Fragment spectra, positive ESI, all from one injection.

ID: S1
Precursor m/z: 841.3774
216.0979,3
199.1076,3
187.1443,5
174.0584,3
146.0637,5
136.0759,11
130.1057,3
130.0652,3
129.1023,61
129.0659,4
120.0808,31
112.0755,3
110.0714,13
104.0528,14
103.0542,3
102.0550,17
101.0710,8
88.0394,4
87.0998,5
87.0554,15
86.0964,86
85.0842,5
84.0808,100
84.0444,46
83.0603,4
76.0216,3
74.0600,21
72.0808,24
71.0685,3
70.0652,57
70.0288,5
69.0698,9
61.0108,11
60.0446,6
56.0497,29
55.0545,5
By mass alone: 136.0759 C8H10NO+, 110.0714 C5H8N3+, 102.0550 C4H8NO2+, 101.0710 C4H9N2O+, 87.0554 C3H7N2O+, 86.0964 C5H12N+, 84.0808 C5H10N+, 84.0444 C4H6NO+, 74.0600 C3H8NO+, 72.0808 C4H10N+, 70.0652 C4H8N+, 69.0698 C5H9+, 60.0446 C2H6NO+, 56.0497 C3H6N+. Elutes at 321 s.

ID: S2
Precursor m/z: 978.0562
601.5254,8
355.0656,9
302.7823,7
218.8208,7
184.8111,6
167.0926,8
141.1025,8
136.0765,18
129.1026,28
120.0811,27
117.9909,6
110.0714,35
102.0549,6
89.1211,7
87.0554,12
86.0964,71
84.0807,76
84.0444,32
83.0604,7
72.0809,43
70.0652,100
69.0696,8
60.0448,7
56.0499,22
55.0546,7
By mass alone: 167.0926 C7H11N4O+, 141.1025 C7H13N2O+, 110.0714 C5H8N3+, 102.0549 C4H8NO2+, 87.0554 C3H7N2O+, 86.0964 C5H12N+, 84.0807 C5H10N+, 84.0444 C4H6NO+, 83.0604 C4H7N2+, 72.0809 C4H10N+, 70.0652 C4H8N+, 69.0696 C5H9+, 60.0448 C2H6NO+, 56.0499 C3H6N+, 55.0546 C4H7+. Elutes at 322 s.

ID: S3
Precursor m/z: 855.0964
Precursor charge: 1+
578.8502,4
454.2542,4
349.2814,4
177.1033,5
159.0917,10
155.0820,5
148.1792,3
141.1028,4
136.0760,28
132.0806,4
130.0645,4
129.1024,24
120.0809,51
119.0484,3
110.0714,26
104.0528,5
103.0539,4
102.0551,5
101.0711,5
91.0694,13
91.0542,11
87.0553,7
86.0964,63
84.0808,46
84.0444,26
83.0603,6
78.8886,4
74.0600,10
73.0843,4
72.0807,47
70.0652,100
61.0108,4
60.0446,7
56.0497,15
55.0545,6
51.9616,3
By mass alone: 159.0917 C10H11N2+, 155.0820 C7H11N2O2+, 136.0760 C8H10NO+, 110.0714 C5H8N3+, 101.0711 C4H9N2O+, 91.0542 C7H7+, 87.0553 C3H7N2O+, 86.0964 C5H12N+, 84.0808 C5H10N+, 84.0444 C4H6NO+, 83.0603 C4H7N2+, 74.0600 C3H8NO+, 72.0807 C4H10N+, 70.0652 C4H8N+, 60.0446 C2H6NO+, 56.0497 C3H6N+, 55.0545 C4H7+. Elutes at 323 s.

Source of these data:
Organism or sample type: Mus musculus
MS platform: Q Exactive
This injection: material: liver; extract: 70% methanol
Data set: BAAT knockout mouse metabolome
MassIVE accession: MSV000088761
